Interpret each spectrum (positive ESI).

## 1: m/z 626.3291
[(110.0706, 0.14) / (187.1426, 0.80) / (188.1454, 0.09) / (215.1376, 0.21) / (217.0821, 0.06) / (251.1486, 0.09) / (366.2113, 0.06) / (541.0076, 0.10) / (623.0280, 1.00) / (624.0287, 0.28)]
By mass alone: 110.0706 C5H8N3+. RT 224 s.

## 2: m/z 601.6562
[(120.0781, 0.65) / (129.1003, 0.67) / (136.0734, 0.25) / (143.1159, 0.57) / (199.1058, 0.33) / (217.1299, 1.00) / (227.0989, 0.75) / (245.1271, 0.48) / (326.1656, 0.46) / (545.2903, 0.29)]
Unknown. RT 227 s.

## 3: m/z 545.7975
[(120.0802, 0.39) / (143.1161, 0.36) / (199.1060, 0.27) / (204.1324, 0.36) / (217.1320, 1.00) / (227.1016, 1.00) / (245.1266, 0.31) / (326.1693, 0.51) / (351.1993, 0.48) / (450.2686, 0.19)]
By mass alone: 120.0802 C8H10N+. Commonly read as 120.0802 (phenylalanine immonium), though other structures fit. RT 224 s.

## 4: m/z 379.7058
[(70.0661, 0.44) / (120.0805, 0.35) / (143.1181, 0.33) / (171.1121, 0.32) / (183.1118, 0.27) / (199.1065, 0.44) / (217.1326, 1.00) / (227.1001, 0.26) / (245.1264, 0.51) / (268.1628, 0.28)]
By mass alone: 171.1121 C8H15N2O2+, 120.0805 C8H10N+. Commonly read as 120.0805 (phenylalanine immonium), though other structures fit. RT 219 s.

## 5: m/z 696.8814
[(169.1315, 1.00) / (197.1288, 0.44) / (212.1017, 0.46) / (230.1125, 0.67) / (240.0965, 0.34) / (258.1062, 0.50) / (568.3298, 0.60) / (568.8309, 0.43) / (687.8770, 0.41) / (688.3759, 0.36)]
Unassigned. RT 224 s.

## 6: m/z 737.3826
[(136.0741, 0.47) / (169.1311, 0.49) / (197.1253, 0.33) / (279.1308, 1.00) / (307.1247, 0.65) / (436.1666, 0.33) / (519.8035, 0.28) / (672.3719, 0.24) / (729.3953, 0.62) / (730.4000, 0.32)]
Best ion formula, uncertain: C36H54N6NaO9+. Another ion of the same compound would help confirm this. Confidence 0.80. RT 234 s.

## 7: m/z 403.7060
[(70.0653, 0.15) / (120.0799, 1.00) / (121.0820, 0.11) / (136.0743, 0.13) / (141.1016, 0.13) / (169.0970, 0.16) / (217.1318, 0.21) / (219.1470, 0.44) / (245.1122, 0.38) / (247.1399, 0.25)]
By mass alone: 169.0970 C8H13N2O2+, 141.1016 C7H13N2O+, 70.0653 C4H8N+. Commonly read as 70.0653 (proline immonium), though other structures fit. RT 223 s.

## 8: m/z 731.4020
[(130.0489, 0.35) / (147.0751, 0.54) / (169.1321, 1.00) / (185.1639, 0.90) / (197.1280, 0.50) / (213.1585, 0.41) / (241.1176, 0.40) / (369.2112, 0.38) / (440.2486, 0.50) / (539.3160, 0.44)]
By mass alone: 130.0489 C5H8NO3+. RT 216 s.

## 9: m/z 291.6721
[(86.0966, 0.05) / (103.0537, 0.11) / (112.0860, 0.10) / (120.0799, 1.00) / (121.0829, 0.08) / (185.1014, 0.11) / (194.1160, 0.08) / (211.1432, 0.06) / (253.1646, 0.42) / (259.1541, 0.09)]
By mass alone: 86.0966 C5H12N+. RT 216 s.

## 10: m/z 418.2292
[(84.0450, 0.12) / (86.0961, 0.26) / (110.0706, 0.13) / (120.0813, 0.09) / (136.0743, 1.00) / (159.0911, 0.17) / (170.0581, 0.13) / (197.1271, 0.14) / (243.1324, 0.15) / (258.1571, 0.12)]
By mass alone: 159.0911 C10H11N2+, 110.0706 C5H8N3+, 86.0961 C5H12N+. Commonly read as 159.0911 (tryptophan immonium), 86.0961 (leucine or isoleucine immonium), though other structures fit. RT 226 s.

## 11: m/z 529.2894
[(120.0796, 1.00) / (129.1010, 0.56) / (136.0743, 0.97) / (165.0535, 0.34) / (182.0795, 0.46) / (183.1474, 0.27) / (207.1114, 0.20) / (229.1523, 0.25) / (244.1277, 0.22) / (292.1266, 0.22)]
No annotation. RT 222 s.

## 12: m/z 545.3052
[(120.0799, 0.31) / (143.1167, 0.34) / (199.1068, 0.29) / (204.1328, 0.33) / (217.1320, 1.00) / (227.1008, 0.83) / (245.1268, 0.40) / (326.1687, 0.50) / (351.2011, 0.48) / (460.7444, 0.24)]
Best ion formula, uncertain: C27H41N6O6+. This scan alone may not settle the call. Confidence 0.52. RT 223 s.

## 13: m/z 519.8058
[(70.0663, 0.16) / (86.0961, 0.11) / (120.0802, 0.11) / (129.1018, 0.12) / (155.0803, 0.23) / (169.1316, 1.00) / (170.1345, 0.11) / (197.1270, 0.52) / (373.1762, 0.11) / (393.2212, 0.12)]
By mass alone: 129.1018 C6H13N2O+, 120.0802 C8H10N+, 86.0961 C5H12N+. RT 219 s.

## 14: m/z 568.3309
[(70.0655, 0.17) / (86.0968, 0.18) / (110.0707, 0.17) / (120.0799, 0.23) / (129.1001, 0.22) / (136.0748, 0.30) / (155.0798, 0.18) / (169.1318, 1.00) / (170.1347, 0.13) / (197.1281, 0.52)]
By mass alone: 136.0748 C8H10NO+, 110.0707 C5H8N3+. Commonly read as 136.0748 (tyrosine immonium), 110.0707 (histidine immonium), though other structures fit. RT 226 s.

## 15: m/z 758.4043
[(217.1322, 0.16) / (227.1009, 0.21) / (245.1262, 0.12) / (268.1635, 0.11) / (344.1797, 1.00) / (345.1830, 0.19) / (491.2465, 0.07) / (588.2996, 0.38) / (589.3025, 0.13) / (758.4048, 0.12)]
C37H56N7O10+; most likely C37H55N7O10 as [M+H]+. No structure assigned. Confidence 0.88. RT 220 s.
Possible structures for C37H55N7O10 [M+H]+ (probability): CC(NC(=O)C(N)C(C)C)C(=O)N1CCCC1C(=O)NC(Cc1ccccc1)C(=O)N1CCCC1C(=O)NC(CCC(=O)O)C(=O)NC(C(=O)O)C(C)C (in silico) (0.22); something else (0.78)

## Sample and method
Organism or sample type: Mus musculus
Mass spectrometer: impact
Method: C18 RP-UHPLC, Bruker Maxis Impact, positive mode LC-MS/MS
